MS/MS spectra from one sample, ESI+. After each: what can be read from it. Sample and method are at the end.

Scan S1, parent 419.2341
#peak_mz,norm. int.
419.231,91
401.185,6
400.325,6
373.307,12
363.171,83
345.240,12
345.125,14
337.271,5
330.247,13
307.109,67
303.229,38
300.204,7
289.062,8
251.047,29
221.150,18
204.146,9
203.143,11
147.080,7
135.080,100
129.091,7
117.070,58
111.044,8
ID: Neutral losses: C4H8 to 363.171. Low-mass fragments fit 135.080 C9H11O+, 129.091 C7H13O2+, 117.070 C9H9+, 111.044 C6H7O2+. RT 20.6 min.

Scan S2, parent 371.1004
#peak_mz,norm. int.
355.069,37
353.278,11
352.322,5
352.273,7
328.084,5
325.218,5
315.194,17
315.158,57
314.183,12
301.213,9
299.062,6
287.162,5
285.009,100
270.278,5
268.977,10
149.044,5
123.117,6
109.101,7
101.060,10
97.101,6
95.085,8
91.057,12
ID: Low-mass fragments fit 123.117 C9H15+, 109.101 C8H13+, 101.060 C5H9O2+, 97.101 C7H13+, 95.085 C7H11+. RT 22.6 min.

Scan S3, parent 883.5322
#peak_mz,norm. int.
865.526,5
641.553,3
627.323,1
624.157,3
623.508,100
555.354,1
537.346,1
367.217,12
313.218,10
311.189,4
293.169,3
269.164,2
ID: Likely the lipid PI 38:6 (C47H79O13P, [M+H]+). Another ion of the same compound would help confirm this. RT 24.2 min.
Peak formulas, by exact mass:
- 623.508 C34H71O9+

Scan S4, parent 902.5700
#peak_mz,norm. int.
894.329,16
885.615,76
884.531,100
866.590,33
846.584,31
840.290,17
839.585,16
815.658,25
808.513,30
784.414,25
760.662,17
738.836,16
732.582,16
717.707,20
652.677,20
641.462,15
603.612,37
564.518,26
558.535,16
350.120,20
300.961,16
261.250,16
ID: Tentative composition C47H85NO13P+. This scan alone may not settle the call. RT 25.7 min.

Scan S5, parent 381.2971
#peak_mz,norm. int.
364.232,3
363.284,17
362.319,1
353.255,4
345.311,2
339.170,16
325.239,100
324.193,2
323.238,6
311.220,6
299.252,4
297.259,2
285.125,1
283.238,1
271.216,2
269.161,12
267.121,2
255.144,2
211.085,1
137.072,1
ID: Tentative composition C21H42NaO4+. Another ion of the same compound would help confirm this. Much of the strong signal is not assigned to this ion. RT 26.0 min.

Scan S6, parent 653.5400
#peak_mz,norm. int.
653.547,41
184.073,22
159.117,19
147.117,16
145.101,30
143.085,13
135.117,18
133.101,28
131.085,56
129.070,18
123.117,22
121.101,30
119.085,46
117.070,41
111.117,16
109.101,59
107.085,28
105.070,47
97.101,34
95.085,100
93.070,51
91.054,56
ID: Low-mass fragments fit 159.117 C12H15+, 147.117 C11H15+, 145.101 C11H13+, 143.085 C11H11+, 135.117 C10H15+, 133.101 C10H13+, 131.085 C10H11+, 129.070 C10H9+, 123.117 C9H15+, 121.101 C9H13+, 119.085 C9H11+, 117.070 C9H9+, 111.117 C8H15+, 109.101 C8H13+, 107.085 C8H11+, 105.070 C8H9+, 97.101 C7H13+, 95.085 C7H11+, 93.070 C7H9+, 91.054 C7H7+. Possible markers: 91.054 (benzyl or tropylium). Candidate ion formulas, none certain: C43H74O2P+, score 0.09. RT 26.4 min.

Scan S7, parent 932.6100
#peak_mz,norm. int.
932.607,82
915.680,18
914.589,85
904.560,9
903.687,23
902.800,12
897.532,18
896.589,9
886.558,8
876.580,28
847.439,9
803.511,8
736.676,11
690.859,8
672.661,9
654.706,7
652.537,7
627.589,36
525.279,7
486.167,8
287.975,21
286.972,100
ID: Tentatively the lipid PI 40:5 (C49H85O13P, [M+NH4]+). The selected precursor is its M+2 isotope peak. RT 26.9 min.

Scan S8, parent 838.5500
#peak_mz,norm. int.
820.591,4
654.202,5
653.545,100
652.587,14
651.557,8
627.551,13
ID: Tentative composition C46H79NO10P+. The selected precursor is its M+2 isotope peak. RT 27.0 min.

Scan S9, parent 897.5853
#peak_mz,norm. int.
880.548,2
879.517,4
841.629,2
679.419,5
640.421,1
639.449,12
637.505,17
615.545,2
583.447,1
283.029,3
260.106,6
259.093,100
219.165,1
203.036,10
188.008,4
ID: Tentative composition C49H86O12P+. Another ion of the same compound would help confirm this. RT 27.2 min.
Peak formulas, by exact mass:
- 259.093 C8H20O7P+
- 637.505 C38H69O7+
- 639.449 C36H63O9+
- 679.419 C34H64O11P+

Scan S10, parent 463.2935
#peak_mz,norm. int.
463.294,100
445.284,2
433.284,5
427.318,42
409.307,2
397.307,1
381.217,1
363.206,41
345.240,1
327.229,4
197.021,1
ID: Neutral losses: CH2O to 433.284, HCl to 427.318. RT 27.5 min.

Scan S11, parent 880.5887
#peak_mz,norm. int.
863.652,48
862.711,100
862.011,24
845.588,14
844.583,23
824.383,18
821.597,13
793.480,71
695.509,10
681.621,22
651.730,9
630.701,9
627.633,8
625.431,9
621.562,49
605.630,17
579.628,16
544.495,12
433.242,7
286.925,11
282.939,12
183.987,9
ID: Tentative composition C45H87NO13P+. RT 28.3 min.

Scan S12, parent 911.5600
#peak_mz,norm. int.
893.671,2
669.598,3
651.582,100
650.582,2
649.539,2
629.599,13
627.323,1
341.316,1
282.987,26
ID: Likely the lipid PI 38:3 (C47H85O13P, [M+Na]+). This scan alone may not settle the call. RT 28.5 min.

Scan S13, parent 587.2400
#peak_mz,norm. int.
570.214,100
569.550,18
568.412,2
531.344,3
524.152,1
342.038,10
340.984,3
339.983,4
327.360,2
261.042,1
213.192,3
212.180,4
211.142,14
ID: Neutral losses: NH3 to 570.214. Candidate ion formulas, none certain: C31H35ClF3N4O2+, score 0.15; C30H35F3N4O3P+, score 0.12. RT 28.5 min.

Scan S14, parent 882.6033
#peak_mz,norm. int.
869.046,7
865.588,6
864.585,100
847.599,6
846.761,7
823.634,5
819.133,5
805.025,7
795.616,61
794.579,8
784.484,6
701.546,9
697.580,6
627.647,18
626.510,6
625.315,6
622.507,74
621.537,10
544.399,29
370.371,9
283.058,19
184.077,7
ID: Tentative composition C45H89NO13P+. Another ion of the same compound would help confirm this. RT 29.5 min.

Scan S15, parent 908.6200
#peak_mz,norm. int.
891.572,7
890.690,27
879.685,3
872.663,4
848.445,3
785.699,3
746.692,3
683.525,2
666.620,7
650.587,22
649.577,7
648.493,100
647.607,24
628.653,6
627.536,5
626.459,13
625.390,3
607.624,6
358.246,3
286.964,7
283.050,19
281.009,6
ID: Tentative composition C47H91NO13P+. RT 30.9 min.
Peak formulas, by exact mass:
- 283.050 C16H12O3P+
- 647.607 C39H84O4P+
- 648.493 C35H71NO7P+
- 649.577 C41H77O5+
- 666.620 C45H80NO2+

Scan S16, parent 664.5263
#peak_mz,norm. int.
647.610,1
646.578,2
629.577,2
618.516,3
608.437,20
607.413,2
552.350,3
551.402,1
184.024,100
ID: Tentative composition C36H75NO7P+. RT 36.4 min.

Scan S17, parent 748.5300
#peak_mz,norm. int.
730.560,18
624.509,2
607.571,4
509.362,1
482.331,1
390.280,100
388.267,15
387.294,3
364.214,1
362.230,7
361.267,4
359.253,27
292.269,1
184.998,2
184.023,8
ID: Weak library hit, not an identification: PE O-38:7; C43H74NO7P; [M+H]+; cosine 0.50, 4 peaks. RT 39.0 min.

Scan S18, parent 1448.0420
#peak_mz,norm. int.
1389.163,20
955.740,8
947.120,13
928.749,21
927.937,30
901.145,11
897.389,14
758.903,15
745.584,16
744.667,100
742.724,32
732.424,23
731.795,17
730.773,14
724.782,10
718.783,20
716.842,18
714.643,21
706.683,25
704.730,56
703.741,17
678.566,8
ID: Tentative composition C82H149N2O14P2+. Another ion of the same compound would help confirm this. Much of the strong signal is not assigned to this ion. RT 42.7 min.

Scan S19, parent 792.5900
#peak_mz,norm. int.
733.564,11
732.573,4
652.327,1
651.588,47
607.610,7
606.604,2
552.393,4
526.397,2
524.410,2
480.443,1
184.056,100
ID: Tentative composition C46H83NO7P+. This scan alone may not settle the call. Much of the strong signal is not assigned to this ion. RT 43.0 min.

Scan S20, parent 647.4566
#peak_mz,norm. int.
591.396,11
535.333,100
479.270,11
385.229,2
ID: [M+H]+ of C42H63O3P; probably Irgafos 168, CC(C)(C)c1ccc(OP(Oc2ccc(C(C)(C)C)cc2C(C)(C)C)Oc2ccc(C(C)(C)C)cc2C(C)(C)C)c(C(C)(C)C)c1 or a near isomer. Class: Benzene and substituted derivatives. RT 46.3 min.
Candidates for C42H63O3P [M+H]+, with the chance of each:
- Irgafos 168, CC(C)(C)c1ccc(OP(Oc2ccc(C(C)(C)C)cc2C(C)(C)C)Oc2ccc(C(C)(C)C)cc2C(C)(C)C)c(C(C)(C)C)c1: 41%
- something else: 59%
Peak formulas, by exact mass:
- 479.270 C30H40O3P+
- 535.333 C34H48O3P+
- 591.396 C38H56O3P+

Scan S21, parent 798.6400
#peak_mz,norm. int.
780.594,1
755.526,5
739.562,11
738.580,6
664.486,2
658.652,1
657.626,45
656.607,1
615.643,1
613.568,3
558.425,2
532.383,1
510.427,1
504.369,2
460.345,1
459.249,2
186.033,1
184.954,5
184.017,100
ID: Tentative composition C46H89NO7P+. This scan alone may not settle the call. RT 52.6 min.
Peak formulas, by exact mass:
- 184.017 C7H7NO3P+
- 738.580 C43H81NO6P+
- 739.562 C43H80O7P+

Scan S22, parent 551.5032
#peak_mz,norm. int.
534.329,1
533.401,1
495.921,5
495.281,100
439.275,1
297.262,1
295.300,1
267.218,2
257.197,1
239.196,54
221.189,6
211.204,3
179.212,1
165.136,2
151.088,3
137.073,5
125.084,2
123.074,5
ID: The ion is C35H67O4+. This scan alone may not settle the call. Much of the strong signal is not assigned to this ion. RT 53.5 min.

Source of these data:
Source: Homo sapiens
Acquired on: LTQ Orbitrap Velos
Preparation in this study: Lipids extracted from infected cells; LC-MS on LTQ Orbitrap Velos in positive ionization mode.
This injection: strain: 2B4; treatment: icSARS-CoV delta ORF6 mutant infection; material: cells; time: 36 h post-infection; dose: MOI 5; method: lipidomics, positive ionization, LTQ Orbitrap Velos
Data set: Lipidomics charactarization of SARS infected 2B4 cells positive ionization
